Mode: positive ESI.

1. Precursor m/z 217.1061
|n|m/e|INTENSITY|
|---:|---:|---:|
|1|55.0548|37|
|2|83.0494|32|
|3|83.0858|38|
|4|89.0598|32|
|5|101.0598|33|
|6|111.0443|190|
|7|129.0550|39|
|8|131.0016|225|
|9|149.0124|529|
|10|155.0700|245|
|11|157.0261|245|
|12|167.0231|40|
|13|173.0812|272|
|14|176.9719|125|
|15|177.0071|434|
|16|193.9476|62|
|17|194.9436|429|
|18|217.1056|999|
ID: The ion is C10H17O5+. A better scan would help confirm this. Much of the strong signal is not assigned to this ion. Observed at 0.1 min.

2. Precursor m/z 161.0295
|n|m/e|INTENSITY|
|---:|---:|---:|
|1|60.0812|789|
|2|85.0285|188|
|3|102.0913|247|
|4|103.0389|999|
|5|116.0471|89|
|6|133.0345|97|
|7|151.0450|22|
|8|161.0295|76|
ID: Probably not a sample metabolite as such: magnesium adduct ion, MgC4H9O5+. A better scan would help confirm this. Observed at 0.3 min.

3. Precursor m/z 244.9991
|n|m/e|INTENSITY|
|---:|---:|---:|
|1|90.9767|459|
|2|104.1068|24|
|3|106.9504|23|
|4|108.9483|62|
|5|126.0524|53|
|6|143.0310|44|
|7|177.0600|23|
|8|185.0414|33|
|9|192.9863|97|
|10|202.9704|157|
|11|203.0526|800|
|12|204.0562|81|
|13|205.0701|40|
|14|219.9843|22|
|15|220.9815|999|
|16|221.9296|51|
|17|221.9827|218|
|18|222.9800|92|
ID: Reads as inorganic or metal-containing ion. A better scan would help confirm this. Observed at 0.2 min.

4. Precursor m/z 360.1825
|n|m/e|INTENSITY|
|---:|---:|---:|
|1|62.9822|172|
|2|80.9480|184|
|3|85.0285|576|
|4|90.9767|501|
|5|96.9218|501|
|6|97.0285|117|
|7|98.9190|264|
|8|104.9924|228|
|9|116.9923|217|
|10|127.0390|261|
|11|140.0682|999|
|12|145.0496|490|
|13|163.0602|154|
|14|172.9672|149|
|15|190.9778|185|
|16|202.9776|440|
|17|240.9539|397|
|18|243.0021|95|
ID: The ion is C20H26NO5+. A better scan would help confirm this. Much of the strong signal is not assigned to this ion. Observed at 0.3 min.

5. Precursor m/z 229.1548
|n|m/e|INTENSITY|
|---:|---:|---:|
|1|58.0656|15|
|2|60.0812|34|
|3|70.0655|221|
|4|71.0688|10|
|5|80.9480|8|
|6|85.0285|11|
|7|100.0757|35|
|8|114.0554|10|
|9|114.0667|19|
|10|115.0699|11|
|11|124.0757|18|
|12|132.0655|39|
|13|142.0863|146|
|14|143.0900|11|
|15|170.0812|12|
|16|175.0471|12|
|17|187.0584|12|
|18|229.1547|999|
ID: Tentatively Tmap, CC(C(=O)N1CCCC1C(=O)[O-])[N+](C)(C)C (C11H21N2O3, [M]+). Likely class: Carboxylic acids and derivatives. Observed at 0.3 min.
Possible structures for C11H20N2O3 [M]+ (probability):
- Tmap, CC(C(=O)N1CCCC1C(=O)[O-])[N+](C)(C)C: 69%
- other: 31%
Annotated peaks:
- m/z 58.0656 C3H8N+ loss of C8H13NO3
- m/z 60.0812 C3H10N+ loss of C8H11NO3
- m/z 70.0655 C4H8N+ loss of C7H13NO3
- m/z 85.0285 C4H5O2+ loss of C7H16N2O
- m/z 100.0757 C5H10NO+ loss of C6H11NO2
- m/z 114.0554 C5H8NO2+ loss of C6H13NO
- m/z 124.0757 C7H10NO+ loss of C4H11NO2
- m/z 132.0655 C5H10NO3+ loss of C6H11N
- m/z 142.0863 C7H12NO2+ loss of C4H9NO
- m/z 170.0812 C8H12NO3+ loss of C3H9N
- m/z 229.1547 precursor

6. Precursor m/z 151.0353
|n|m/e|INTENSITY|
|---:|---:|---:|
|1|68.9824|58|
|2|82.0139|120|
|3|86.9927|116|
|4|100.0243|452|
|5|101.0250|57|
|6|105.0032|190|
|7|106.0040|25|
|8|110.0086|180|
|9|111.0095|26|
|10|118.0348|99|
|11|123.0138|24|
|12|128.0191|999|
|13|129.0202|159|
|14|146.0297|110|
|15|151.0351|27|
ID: Probably not a sample metabolite as such: magnesium adduct ion, MgC5H7N2O2+. Observed at 0.2 min.

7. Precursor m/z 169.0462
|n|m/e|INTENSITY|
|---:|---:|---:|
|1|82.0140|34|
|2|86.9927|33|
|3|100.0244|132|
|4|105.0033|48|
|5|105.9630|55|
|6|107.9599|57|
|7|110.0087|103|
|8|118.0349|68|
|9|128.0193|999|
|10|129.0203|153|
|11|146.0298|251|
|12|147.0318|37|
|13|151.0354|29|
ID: Probably not a sample metabolite as such: magnesium adduct ion, MgC5H9N2O3+. A better scan would help confirm this. Observed at 0.2 min.

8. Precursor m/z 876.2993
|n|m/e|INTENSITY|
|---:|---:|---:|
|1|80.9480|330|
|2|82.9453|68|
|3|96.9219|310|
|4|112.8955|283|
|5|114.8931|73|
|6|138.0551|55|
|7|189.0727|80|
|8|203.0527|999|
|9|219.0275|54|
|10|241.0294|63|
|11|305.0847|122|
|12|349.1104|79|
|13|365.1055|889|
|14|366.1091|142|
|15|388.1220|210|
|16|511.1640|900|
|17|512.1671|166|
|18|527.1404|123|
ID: Tentative composition C32H55NNaO25+. Observed at 0.3 min.
Annotated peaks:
- m/z 138.0551 C7H8NO2+
- m/z 189.0727 C6H14NaO5+
- m/z 203.0527 C6H12NaO6+
- m/z 349.1104 C12H22NaO10+

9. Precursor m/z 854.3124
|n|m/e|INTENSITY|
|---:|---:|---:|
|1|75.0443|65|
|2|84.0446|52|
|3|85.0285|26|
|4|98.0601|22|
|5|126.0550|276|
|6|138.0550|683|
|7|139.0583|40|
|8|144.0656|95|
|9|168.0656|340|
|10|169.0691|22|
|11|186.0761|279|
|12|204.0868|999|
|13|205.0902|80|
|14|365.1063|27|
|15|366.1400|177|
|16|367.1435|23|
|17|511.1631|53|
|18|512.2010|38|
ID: Likely formula C32H55NO25 ([M+H]+, ion C32H56NO25+). Likely class: Organooxygen compounds. Observed at 0.3 min.
Possible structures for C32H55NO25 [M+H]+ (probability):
- CC(=O)NC1C(OC2C(O)C(CO)OC(OC3C(CO)OC(O)C(O)C3O)C2O)OC(CO)C(OC2OC(C)C(O)C(O)C2O)C1OC1OC(CO)C(O)C(O)C1O: 5%
- Glycan LNFP III, CC(=O)NC1C(OC2C(O)C(CO)OC(OC3C(CO)OC(O)C(O)C3O)C2O)OC(CO)C(OC2OC(CO)C(O)C(O)C2O)C1OC1OC(C)C(O)C(O)C1O: 5%
- CC(=O)NC1C(OC2C(CO)OC(OC3C(CO)OC(O)C(O)C3O)C(O)C2O)OC(CO)C(OC2OC(CO)C(O)C(O)C2O)C1OC1OC(C)C(O)C(O)C1O: 4%
- Lacto-N-fucopentaose-2, CC(=O)NC1C(OC2C(O)C(CO)OC(OC(C(O)CO)C(O)C(O)C=O)C2O)OC(CO)C(OC2OC(C)C(O)C(O)C2O)C1OC1OC(CO)C(O)C(O)C1O: 4%
- other: 82%
Annotated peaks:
- m/z 75.0443 C3H7O2+
- m/z 84.0446 C4H6NO+
- m/z 126.0550 C6H8NO2+
- m/z 138.0550 C7H8NO2+
- m/z 144.0656 C6H10NO3+
- m/z 168.0656 C8H10NO3+
- m/z 186.0761 C8H12NO4+
- m/z 204.0868 C8H14NO5+
- m/z 366.1400 C14H24NO10+
- m/z 511.1631 C20H31O15+

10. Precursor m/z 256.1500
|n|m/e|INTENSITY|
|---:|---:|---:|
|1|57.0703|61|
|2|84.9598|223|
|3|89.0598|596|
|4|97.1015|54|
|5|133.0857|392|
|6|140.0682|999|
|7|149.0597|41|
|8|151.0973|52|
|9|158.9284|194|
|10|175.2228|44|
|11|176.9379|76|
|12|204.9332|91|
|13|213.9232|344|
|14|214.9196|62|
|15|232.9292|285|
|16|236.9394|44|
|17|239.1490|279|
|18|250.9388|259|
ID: Small ions: 97.1015 C7H13+, 89.0598 C4H9O2+, 57.0703 C4H9+. Commonly read as 89.0598 (polyethylene glycol unit), though other structures fit. Observed at 0.2 min.

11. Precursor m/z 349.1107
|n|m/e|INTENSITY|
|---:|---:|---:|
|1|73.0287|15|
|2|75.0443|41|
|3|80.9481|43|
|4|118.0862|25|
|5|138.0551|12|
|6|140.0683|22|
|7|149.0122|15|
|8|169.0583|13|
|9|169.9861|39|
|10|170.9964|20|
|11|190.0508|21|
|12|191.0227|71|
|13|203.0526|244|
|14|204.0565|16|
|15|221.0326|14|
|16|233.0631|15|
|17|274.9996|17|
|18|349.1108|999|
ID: Losses from the precursor: C6H10O4 to 203.0526. Small ions: 118.0862 C5H12NO2+, 75.0443 C3H7O2+, 73.0287 C3H5O2+. Observed at 0.3 min.

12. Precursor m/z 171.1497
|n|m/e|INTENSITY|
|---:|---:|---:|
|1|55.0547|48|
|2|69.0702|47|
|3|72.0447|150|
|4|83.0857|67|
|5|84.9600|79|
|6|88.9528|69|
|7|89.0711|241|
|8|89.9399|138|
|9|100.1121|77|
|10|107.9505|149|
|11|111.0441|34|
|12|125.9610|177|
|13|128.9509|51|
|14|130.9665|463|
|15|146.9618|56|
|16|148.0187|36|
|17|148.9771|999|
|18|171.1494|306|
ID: Tentative composition C9H19N2O+. Much of the strong signal is not assigned to this ion. Observed at 0.1 min.

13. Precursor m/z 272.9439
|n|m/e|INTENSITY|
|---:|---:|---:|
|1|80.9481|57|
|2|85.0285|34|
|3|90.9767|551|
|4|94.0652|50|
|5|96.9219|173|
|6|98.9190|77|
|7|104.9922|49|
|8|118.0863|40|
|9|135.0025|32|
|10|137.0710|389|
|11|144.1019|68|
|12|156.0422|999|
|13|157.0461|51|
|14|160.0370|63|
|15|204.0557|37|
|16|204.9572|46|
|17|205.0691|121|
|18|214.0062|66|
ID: Reads as inorganic or metal-containing ion. A better scan would help confirm this. Observed at 0.3 min.

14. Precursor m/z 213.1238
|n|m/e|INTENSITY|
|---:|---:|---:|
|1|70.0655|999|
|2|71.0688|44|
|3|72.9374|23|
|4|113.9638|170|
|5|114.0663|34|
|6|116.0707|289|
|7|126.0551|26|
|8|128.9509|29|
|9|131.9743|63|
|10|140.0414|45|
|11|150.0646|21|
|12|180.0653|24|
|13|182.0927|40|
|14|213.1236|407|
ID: Tentatively Pro-Pro, O=C(O)C1CCCN1C(=O)C1CCCN1 or a related isomer (C10H16N2O3, [M+H]+). Likely class: Carboxylic acids and derivatives. Observed at 0.4 min.
Possible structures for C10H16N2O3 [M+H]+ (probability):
- Pro-Pro, O=C(O)C1CCCN1C(=O)C1CCCN1: 60%
- other: 40%
Annotated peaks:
- m/z 70.0655 C4H8N+ loss of C6H9NO3
- m/z 116.0707 C5H10NO2+ loss of C5H7NO
- m/z 213.1236 precursor

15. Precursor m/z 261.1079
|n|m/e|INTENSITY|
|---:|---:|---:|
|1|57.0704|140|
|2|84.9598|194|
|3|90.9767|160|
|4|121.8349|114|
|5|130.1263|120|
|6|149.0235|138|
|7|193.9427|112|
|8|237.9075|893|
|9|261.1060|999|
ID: Reads as inorganic or metal-containing ion. Observed at 0.2 min.

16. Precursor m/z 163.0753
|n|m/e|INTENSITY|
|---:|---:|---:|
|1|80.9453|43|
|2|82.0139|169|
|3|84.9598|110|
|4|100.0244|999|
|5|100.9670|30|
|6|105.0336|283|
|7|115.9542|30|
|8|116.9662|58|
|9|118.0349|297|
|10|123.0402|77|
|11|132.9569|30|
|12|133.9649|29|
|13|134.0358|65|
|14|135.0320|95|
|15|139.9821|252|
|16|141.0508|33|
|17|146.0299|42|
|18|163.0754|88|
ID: Tentative composition C10H11O2+. Much of the strong signal is not assigned to this ion. Observed at 0.2 min.

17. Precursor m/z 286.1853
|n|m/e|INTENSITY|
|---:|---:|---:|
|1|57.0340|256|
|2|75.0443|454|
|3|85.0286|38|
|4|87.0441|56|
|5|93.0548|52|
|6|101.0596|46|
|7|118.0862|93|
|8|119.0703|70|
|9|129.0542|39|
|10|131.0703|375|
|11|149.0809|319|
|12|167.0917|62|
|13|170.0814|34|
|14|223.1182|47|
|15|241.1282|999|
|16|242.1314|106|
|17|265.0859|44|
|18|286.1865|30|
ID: Losses from the precursor: C2H7N to 241.1282. Small ions: 118.0862 C5H12NO2+, 93.0548 C3H9O3+, 87.0441 C4H7O2+, 75.0443 C3H7O2+, 57.0340 C3H5O+. Observed at 0.4 min.

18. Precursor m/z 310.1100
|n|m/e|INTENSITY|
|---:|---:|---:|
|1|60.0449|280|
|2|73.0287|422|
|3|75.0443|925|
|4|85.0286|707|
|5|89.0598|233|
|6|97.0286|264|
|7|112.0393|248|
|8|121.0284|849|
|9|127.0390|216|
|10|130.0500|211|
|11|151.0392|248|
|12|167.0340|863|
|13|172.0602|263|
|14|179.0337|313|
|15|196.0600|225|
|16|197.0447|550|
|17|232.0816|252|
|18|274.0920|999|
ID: Small ions: 130.0500 C5H8NO3+, 112.0393 C5H6NO2+, 89.0598 C4H9O2+, 85.0286 C4H5O2+, 75.0443 C3H7O2+, 73.0287 C3H5O2+, 60.0449 C2H6NO+. Commonly read as 89.0598 (polyethylene glycol unit), though other structures fit. Observed at 0.4 min.

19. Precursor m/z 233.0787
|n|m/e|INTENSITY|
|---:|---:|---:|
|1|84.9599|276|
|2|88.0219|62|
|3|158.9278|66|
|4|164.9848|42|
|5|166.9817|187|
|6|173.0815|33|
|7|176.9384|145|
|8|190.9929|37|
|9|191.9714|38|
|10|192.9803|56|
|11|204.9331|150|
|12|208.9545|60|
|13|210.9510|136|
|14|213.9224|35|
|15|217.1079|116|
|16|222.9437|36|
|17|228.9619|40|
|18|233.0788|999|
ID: Reads as inorganic or metal-containing ion. Observed at 0.2 min.

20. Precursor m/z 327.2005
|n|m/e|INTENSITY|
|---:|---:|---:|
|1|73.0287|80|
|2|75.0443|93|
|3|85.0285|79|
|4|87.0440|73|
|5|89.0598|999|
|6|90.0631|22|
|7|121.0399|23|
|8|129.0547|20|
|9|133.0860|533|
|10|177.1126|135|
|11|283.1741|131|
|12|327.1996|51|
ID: Tentatively heptaethylene glycol, OCCOCCOCCOCCOCCOCCOCCO (C14H30O8, [M+H]+). Likely class: Organooxygen compounds. Observed at 0.4 min.
Possible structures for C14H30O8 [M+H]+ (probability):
- heptaethylene glycol, OCCOCCOCCOCCOCCOCCOCCO: 58%
- other: 42%
Annotated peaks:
- m/z 73.0287 C3H5O2+
- m/z 75.0443 C3H7O2+
- m/z 85.0285 C4H5O2+
- m/z 87.0440 C4H7O2+
- m/z 89.0598 C4H9O2+
- m/z 133.0860 C6H13O3+ loss of C8H18O5
- m/z 177.1126 C8H17O4+ loss of C6H14O4
- m/z 283.1741 C12H27O7+ loss of C2H4O
- m/z 327.1996 precursor

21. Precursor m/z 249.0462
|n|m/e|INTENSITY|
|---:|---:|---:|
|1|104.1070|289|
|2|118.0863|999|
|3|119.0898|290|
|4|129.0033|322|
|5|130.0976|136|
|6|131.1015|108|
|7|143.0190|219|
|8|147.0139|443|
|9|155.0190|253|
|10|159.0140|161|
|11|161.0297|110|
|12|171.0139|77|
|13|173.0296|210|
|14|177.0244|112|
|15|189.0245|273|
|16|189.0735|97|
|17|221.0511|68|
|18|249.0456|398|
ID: Losses from the precursor: C2H4O2 to 189.0245. Observed at 0.3 min.

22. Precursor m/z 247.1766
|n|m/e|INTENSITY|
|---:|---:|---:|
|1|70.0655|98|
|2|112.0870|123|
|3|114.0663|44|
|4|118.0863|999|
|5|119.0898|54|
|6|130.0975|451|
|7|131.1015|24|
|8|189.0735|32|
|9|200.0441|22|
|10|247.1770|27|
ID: Tentative formulas, best first: C10H23N4O3+, score 0.46. Small ions: 118.0863 C5H12NO2+, 70.0655 C4H8N+. Observed at 0.3 min.

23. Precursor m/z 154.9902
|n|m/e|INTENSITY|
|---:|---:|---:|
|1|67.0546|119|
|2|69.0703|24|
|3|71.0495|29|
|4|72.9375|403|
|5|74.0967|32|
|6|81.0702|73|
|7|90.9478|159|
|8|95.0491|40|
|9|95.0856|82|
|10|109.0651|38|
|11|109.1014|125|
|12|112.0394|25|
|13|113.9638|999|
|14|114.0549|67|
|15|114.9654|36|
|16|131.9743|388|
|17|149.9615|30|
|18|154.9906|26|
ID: Probably not a sample metabolite as such: iron adduct ion, FeC4H7N2O+. Observed at 0.1 min.

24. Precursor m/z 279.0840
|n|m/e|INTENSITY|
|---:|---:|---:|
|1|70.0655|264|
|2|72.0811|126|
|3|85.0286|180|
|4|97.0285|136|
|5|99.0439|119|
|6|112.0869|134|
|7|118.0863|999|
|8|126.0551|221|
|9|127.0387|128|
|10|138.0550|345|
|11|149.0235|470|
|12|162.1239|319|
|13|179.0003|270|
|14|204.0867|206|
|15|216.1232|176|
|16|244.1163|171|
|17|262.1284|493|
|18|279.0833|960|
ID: Small ions: 118.0863 C5H12NO2+, 85.0286 C4H5O2+, 72.0811 C4H10N+, 70.0655 C4H8N+. Commonly read as 70.0655 (proline immonium), though other structures fit. Observed at 0.4 min.

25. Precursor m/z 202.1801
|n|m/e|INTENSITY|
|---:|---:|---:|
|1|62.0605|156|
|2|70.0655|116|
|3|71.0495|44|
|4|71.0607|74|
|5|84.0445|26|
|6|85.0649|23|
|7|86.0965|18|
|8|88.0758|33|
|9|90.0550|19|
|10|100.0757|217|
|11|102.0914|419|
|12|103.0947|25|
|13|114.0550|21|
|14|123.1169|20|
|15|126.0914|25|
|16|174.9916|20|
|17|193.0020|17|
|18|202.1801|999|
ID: Tentatively 4-Hydroxy-1-(2-hydroxyethyl)-2,2,6,6-tetramethylpiperidine, CC1(C)CC(O)CC(C)(C)N1CCO or a related isomer (C11H23NO2, [M+H]+). Observed at 0.4 min.
Possible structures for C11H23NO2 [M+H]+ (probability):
- 4-Hydroxy-1-(2-hydroxyethyl)-2,2,6,6-tetramethylpiperidine, CC1(C)CC(O)CC(C)(C)N1CCO: 27%
- other: 73%
Annotated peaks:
- m/z 62.0605 C2H8NO+ loss of C9H16O
- m/z 70.0655 C4H8N+ loss of C7H16O2
- m/z 71.0495 C4H7O+ loss of C7H17NO
- m/z 84.0445 C4H6NO+ loss of C7H18O
- m/z 85.0649 C5H9O+ loss of C6H15NO
- m/z 86.0965 C5H12N+ loss of C6H12O2
- m/z 88.0758 C4H10NO+ loss of C7H14O
- m/z 90.0550 C3H8NO2+ loss of C8H16
- m/z 100.0757 C5H10NO+ loss of C6H14O
- m/z 102.0914 C5H12NO+ loss of C6H12O
- m/z 123.1169 C9H15+ loss of C2H9NO2
- m/z 202.1801 precursor

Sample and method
Species: Homo sapiens
Acquired on: Q Exactive
Method: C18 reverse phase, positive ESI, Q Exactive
Material: feces
Time: day 7
Extract: ethanol-water (9:1)
Keywords: SEED, untargeted metabolomics, fecal
MassIVE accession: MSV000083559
